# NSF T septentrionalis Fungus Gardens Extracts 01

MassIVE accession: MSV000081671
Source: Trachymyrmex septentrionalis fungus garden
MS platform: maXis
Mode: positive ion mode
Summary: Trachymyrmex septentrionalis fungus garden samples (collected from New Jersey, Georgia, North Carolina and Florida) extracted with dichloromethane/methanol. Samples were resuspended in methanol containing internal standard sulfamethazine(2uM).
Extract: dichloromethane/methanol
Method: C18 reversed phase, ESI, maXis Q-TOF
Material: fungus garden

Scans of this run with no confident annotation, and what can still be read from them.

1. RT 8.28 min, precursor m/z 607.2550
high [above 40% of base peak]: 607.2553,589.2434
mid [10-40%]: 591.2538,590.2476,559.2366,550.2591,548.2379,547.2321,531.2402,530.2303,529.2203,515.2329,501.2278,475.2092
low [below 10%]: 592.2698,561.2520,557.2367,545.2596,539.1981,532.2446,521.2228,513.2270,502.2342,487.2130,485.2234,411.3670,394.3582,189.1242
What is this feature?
C35H35N4O6+; most likely C35H34N4O6 as [M+H]+. No structure assigned.
Peak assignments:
- m/z 607.2553 C35H35N4O6+ (precursor)
- m/z 589.2434 C35H33N4O5+
- m/z 557.2367 C31H33N4O6+
- m/z 550.2591 C33H34N4O4+•
- m/z 547.2321 C33H31N4O4+
- m/z 529.2203 C30H31N3O6+•
- m/z 515.2329 C34H31N2O3+
- m/z 502.2342 C29H32N3O5+
- m/z 485.2234 C33H29N2O2+
- m/z 189.1242 C8H17N2O3+

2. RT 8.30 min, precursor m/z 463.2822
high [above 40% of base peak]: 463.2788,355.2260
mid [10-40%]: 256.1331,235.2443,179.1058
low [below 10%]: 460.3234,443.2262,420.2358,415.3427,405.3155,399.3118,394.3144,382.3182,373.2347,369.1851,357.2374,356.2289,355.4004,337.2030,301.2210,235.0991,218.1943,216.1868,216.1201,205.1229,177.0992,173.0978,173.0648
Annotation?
Best ion formula, uncertain: C28H40NaO4+. A better scan would help confirm this.

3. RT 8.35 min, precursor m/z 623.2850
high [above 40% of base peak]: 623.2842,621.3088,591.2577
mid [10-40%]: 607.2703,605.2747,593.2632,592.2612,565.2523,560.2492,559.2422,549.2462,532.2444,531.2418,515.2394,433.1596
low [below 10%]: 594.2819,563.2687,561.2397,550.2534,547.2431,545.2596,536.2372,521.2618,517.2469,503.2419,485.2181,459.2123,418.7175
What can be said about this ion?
Best ion formula, uncertain: C36H39N4O6+. A better scan would help confirm this.
